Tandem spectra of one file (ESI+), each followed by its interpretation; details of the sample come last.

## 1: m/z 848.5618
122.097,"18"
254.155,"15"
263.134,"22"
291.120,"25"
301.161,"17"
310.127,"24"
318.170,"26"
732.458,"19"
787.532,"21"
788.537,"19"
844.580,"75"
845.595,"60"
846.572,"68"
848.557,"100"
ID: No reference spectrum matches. No confident formula. Fragments with one fitting formula: 122.097 C8H12N+. Retention 701 s.

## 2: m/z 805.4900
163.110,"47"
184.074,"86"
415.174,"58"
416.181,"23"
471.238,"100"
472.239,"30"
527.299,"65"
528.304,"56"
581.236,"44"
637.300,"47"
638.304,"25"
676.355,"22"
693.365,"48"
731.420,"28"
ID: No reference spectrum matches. No confident formula. Retention 645 s.

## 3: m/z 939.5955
219.176,"2" C15H23O+
415.176,"2"
416.178,"1"
471.242,"2" C27H35O7+
472.246,"2"
473.248,"1"
527.303,"2" C31H43O7+
528.301,"3"
661.412,"1"
750.436,"1"
751.428,"1"
935.640,"3"
936.641,"2"
939.597,"100" C56H84NaO10+ (precursor)
ID: Tentatively CC(C)(C)c1cc(CCC(=O)OCC(CO)(COC(=O)CCc2cc(C(C)(C)C)c(O)c(C(C)(C)C)c2)COC(=O)CCc2cc(C(C)(C)C)c(O)c(C(C)(C)C)c2)cc(C(C)(C)C)c1O or a related isomer (C56H84O10, [M+Na]+). Retention 645 s.
Structure candidates for C56H84O10 [M+Na]+, most likely first: CC(C)(C)c1cc(CCC(=O)OCC(CO)(COC(=O)CCc2cc(C(C)(C)C)c(O)c(C(C)(C)C)c2)COC(=O)CCc2cc(C(C)(C)C)c(O)c(C(C)(C)C)c2)cc(C(C)(C)C)c1O: 43%; COCC(COC(=O)CCc1cc(C(C)C)c(O)c(C(C)(C)C)c1)(COC(=O)CCc1cc(C(C)(C)C)c(O)c(C(C)(C)C)c1)COC(=O)CCc1cc(C(C)(C)C)c(O)c(C(C)(C)C)c1: 8%; something else: 49%

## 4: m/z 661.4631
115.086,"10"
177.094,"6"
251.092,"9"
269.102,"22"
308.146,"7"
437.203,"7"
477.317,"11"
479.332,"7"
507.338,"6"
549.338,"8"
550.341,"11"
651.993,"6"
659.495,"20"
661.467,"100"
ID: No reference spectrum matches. No confident formula. Fragments with one fitting formula: 115.086 C5H11N2O+. Retention 698 s.

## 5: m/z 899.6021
184.071,"5"
191.881,"4"
205.123,"6" C13H17O2+
219.176,"100" C15H23O+
220.178,"18"
261.185,"5" C17H25O2+
408.281,"4"
425.361,"7" C26H49O4+
527.277,"4"
591.392,"4" C34H55O8+
593.399,"6" C41H53O3+
681.435,"5" C41H61O8+
895.603,"4"
899.601,"85" C56H83O9+ (precursor)
ID: Ion formula probably C56H83O9+. Retention 648 s.
Structure candidates for C56H84O10 [M+H-H2O]+, most likely first: CC(C)(C)c1cc(CCC(=O)OCC(CO)(COC(=O)CCc2cc(C(C)(C)C)c(O)c(C(C)(C)C)c2)COC(=O)CCc2cc(C(C)(C)C)c(O)c(C(C)(C)C)c2)cc(C(C)(C)C)c1O: 32%; something else: 68%

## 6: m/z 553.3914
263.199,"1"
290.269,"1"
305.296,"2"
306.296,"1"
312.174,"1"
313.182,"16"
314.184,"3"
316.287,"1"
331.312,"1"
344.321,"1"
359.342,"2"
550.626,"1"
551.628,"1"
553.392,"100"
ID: Ion formula probably C30H58NaO5S+. Retention 688 s.
Structure candidates for C30H58O5S [M+Na]+, most likely first: Didodecyl 3,3'-sulphinylbispropionate, CCCCCCCCCCCCOC(=O)CC[S+]([O-])CCC(=O)OCCCCCCCCCCCC: 35%; something else: 65%

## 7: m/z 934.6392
219.175,"28" C15H23O+
415.175,"100" C23H27O7+
416.177,"27"
471.238,"54" C27H35O7+
472.242,"23"
527.300,"59" C31H43O7+
528.300,"28" C30H42NO7+
563.228,"18"
581.241,"16" C32H37O10+
583.356,"20"
619.286,"15"
749.425,"23" C44H61O10+
805.485,"15" C48H69O10+
934.640,"88" C56H88NO10+ (precursor)
ID: Ion formula probably C56H88NO10+. This ion alone may not settle the call. Retention 645 s.

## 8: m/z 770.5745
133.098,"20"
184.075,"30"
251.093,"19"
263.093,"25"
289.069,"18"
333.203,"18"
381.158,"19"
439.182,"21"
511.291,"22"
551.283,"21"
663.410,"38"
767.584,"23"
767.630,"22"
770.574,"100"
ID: Ion formula probably C43H81NO8P+. A better scan would help confirm this. Retention 698 s.

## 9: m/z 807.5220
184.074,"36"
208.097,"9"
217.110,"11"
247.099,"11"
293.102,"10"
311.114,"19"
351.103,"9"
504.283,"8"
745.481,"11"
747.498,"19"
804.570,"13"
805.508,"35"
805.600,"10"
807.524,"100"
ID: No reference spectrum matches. No confident formula. Mass differences fit C2H4O2 to 747.498. Retention 669 s.

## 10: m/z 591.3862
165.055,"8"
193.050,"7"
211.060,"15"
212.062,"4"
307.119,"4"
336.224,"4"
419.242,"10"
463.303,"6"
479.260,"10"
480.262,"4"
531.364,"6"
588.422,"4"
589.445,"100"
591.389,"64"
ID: Ion formula probably C32H56NaO8+. Retention 650 s.

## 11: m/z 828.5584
295.116,"6"
306.172,"6" C17H24NO4+
328.154,"6"
334.165,"15"
374.161,"16"
375.164,"6"
658.428,"7"
716.430,"7" C38H64NNaO8P+
718.449,"7"
768.537,"14"
769.539,"5"
770.551,"12"
771.555,"6"
828.559,"100" C46H80NNaO8P+ (precursor)
ID: Ion formula probably C46H80NNaO8P+. This ion alone may not settle the call. Retention 689 s.

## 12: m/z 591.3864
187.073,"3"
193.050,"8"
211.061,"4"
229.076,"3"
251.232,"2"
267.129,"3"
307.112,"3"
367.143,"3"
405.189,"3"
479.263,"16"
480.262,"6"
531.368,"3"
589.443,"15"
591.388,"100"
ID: Ion formula probably C32H56NaO8+. A better scan would help confirm this. Retention 641 s.

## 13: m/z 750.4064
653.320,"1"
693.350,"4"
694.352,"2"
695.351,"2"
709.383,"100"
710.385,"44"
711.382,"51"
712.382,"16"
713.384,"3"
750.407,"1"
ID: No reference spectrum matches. Ranked ion formulas (unconfirmed): C39H60NO13+ (89% of fragment height). Retention 680 s.

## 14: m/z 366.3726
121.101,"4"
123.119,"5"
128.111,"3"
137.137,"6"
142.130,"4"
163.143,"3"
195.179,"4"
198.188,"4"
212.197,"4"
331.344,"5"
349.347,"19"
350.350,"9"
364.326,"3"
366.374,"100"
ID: A weak lead: FA 24:1 amide, C24H47NO, [M+H]+. Retention 681 s.

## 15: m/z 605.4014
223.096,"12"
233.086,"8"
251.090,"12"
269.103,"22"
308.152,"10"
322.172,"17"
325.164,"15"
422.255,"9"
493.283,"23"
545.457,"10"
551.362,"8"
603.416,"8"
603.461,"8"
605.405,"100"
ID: Ion formula probably C33H58NaO8+. A better scan would help confirm this. Retention 650 s.

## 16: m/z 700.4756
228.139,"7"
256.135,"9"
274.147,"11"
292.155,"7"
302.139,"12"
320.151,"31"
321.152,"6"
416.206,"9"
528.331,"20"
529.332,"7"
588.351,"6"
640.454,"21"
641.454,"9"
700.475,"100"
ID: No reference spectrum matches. No confident formula. Mass differences fit C2H4O2 to 640.454. Retention 659 s.

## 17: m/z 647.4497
297.097,"1"
311.075,"2"
346.275,"1"
405.188,"2" C20H30NaO7+
423.199,"7" C20H32NaO8+
424.203,"2"
425.201,"1"
517.320,"1"
535.324,"15" C28H48NaO8+
536.328,"5"
537.323,"2"
645.497,"1"
645.606,"1"
647.451,"100" C36H64NaO8+ (precursor)
ID: Ion formula probably C36H64NaO8+. Retention 666 s.

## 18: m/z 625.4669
133.064,"10" C9H9O+
161.060,"11" C10H9O2+
163.076,"27" C10H11O2+
181.051,"41" C9H9O4+
181.086,"7" C10H13O3+
207.068,"24"
208.069,"7"
209.082,"7" C11H13O4+
235.061,"15" C12H11O5+
253.072,"100" C12H13O6+
254.075,"14"
271.081,"39" C12H15O7+
272.084,"12"
383.207,"14" C20H31O7+
ID: Ion formula probably C36H65O8+. Retention 666 s.

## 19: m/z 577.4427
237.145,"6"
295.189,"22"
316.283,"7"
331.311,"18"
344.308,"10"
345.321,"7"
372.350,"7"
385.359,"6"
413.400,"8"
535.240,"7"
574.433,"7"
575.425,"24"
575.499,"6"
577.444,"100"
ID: Ion formula probably C35H61O6+. A better scan would help confirm this. Retention 702 s.

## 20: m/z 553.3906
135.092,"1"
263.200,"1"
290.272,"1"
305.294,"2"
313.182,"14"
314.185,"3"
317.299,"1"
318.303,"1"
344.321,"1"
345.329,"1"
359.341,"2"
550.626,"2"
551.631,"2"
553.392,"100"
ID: Tentatively CCCCCCCCCCCCOC(=O)CCSCCC(=O)OCCCCCCC(O)CCCCC or a related isomer (C30H58O5S, [M+Na]+). This ion alone may not settle the call. Retention 690 s.

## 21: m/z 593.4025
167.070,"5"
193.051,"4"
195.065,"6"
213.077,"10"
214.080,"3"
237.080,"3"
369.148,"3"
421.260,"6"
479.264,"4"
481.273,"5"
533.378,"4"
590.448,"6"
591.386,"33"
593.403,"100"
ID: Ion formula probably C32H58NaO8+. Retention 645 s.

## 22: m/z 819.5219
259.098,"11" C15H15O4+
277.109,"12" C15H17O5+
283.118,"7" C14H19O6+
287.091,"12"
293.172,"7" C15H26NaO4+
305.102,"17"
323.114,"29" C16H19O7+
644.413,"6"
699.480,"7"
759.498,"17" C42H72NaO10+
760.508,"6"
816.560,"34"
817.563,"20"
819.525,"100" C44H76NaO12+ (precursor)
ID: Ion C44H76NaO12+, likely [M+Na]+ of C44H76O12; structure open. Retention 680 s.

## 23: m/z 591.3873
149.060,"3" C9H9O2+
165.055,"3" C9H9O3+
167.072,"2" C9H11O3+
175.040,"2" C10H7O3+
193.050,"4" C10H9O4+
211.060,"3"
213.076,"6" C10H13O5+
419.239,"3" C22H36NaO6+
479.263,"11" C24H40NaO8+
480.269,"4"
481.278,"3"
535.325,"2" C28H48NaO8+
589.443,"8"
591.387,"100" C32H56NaO8+ (precursor)
ID: Ion C32H56NaO8+, likely [M+Na]+ of C32H56O8; structure open. Retention 642 s.

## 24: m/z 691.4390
205.087,"10" C12H13O3+
223.096,"5"
233.082,"6" C13H13O4+
251.093,"27" C13H15O5+
252.095,"4"
269.102,"6"
325.167,"5" C17H25O6+
519.290,"6" C27H44NaO8+
579.316,"5" C29H48NaO10+
631.418,"7" C35H60NaO8+
632.422,"3"
688.475,"6"
689.478,"4"
691.440,"100" C37H64NaO10+ (precursor)
ID: Ion formula probably C37H64NaO10+. Retention 647 s.

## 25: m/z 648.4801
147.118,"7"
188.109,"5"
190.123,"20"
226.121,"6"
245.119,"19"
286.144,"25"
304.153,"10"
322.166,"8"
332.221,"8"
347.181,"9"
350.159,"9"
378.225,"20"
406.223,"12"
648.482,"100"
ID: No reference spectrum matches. Ranked ion formulas (unconfirmed): C38H66NO7+ (96% of fragment height). Fragments with one fitting formula: 147.118 C11H15+. Retention 686 s.

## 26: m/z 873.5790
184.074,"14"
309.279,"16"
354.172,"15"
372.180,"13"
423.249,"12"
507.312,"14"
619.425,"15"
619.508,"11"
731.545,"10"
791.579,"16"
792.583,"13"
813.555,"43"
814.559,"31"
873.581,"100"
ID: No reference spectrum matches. No confident formula. Mass differences fit C2H4O2 to 813.555. Retention 670 s.

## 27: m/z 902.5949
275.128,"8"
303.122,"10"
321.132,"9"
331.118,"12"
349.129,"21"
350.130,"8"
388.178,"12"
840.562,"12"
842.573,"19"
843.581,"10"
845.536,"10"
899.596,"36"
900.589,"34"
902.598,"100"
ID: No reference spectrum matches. No confident formula. Mass differences fit C2H4O2 to 842.573. Retention 674 s.

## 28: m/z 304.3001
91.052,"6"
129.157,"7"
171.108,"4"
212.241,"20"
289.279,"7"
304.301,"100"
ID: Ion formula probably C21H38N+. Retention 673 s.

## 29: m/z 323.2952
109.067,"7"
109.101,"5" C8H13+
119.085,"5" C9H11+
149.129,"7"
155.108,"69" C9H15O2+
156.112,"11"
165.127,"8" C11H17O+
183.138,"36" C11H19O2+
184.138,"11"
290.288,"5"
305.288,"7"
321.234,"5"
321.321,"6"
323.296,"100" C21H39O2+ (precursor)
ID: Ion C21H39O2+, likely [M+H]+ of C21H38O2; structure open. Retention 635 s.

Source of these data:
Source: Tunicata
Mass spectrometer: Bruker Maxis qTOF
Preparation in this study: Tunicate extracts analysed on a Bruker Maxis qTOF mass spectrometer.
Setting: South Africa marine collection
Method: Bruker Maxis qTOF
Material: tunicate extract
Data set: South African Tunicate Collection
